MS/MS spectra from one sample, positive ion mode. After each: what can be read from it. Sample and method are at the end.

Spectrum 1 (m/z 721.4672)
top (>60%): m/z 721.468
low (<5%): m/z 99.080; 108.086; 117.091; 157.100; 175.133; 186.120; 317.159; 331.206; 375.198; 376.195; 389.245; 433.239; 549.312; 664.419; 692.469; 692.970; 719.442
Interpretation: Formula: undetermined. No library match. RT = 8.5 min

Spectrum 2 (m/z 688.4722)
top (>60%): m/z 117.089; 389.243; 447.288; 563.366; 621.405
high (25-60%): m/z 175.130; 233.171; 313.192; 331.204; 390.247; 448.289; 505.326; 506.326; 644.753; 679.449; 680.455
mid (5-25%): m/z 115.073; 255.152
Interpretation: Formula: undetermined. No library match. RT = 8.9 min

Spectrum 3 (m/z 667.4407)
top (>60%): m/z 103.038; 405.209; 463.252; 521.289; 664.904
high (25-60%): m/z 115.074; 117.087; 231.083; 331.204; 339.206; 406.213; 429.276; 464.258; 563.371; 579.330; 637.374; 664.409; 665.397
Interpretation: Low-mass fragments fit 103.038 C4H7O3+. Formula: undetermined. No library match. RT = 7.9 min

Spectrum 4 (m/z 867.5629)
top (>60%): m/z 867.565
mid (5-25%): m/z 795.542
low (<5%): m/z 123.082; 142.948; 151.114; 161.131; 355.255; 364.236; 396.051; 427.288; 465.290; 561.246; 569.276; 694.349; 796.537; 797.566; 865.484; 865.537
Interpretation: Low-mass fragments fit 123.082 C8H11O+. Formula: undetermined. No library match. RT = 6.7 min

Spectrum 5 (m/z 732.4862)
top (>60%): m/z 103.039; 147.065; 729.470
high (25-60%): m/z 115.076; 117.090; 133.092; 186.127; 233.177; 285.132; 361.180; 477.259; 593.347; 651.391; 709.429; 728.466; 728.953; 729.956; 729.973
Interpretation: Low-mass fragments fit 103.039 C4H7O3+. Formula: undetermined. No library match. RT = 8.5 min

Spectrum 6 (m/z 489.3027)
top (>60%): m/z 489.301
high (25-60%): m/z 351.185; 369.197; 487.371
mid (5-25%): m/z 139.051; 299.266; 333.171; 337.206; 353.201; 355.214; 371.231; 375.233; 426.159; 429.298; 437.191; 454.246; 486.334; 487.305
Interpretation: Formula: undetermined. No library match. RT = 6.8 min

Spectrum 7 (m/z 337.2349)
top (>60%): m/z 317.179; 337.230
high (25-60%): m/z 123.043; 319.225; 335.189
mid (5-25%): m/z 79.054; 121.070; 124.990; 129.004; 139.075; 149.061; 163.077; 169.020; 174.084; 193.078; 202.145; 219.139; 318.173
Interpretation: Precursor loses H2O to 319.225. Low-mass fragments fit 79.054 C6H7+. Formula: undetermined. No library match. RT = 5.2 min

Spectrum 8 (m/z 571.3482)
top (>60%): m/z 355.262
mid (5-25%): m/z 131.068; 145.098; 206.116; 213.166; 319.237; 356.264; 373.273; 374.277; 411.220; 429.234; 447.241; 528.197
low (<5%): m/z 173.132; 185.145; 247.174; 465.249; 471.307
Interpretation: Ion formula C30H51O10+; adduct and structure open. Much of the strong signal is not assigned to this ion. RT = 4.8 min

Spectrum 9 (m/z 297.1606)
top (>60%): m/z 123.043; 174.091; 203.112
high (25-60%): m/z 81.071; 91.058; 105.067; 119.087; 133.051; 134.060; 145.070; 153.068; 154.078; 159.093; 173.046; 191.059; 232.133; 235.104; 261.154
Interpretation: Ion formula probably C18H21N2O2+. Much of the strong signal is not assigned to this ion. RT = 5.4 min

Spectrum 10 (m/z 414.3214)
top (>60%): m/z 116.071 [C5H10NO2+]; 134.081 [C5H12NO3+]; 357.278; 414.321 [precursor]
high (25-60%): m/z 88.075 [C4H10NO+]; 149.132 [C11H17+]; 161.132 [C12H17+]; 396.308 [C23H42NO4+ loss of H2O]
mid (5-25%): m/z 95.086 [C7H11+]; 107.086 [C8H11+]; 135.117 [C10H15+]; 147.117 [C11H15+]; 175.148 [C13H19+]; 189.164 [C14H21+]; 201.163 [C15H21+]; 247.169; 261.184; 339.268
Interpretation: C23H44NO5+; most likely C23H43NO5 as [M+H]+. No structure assigned. RT = 5.7 min

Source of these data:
Organism: Mus musculus
MS platform: maXis
Method: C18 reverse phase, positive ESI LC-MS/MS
Material: feces
Treatment: drinking water only (control)
Treatment stage: Post-treatment
Time: day after treatment: d9
Repository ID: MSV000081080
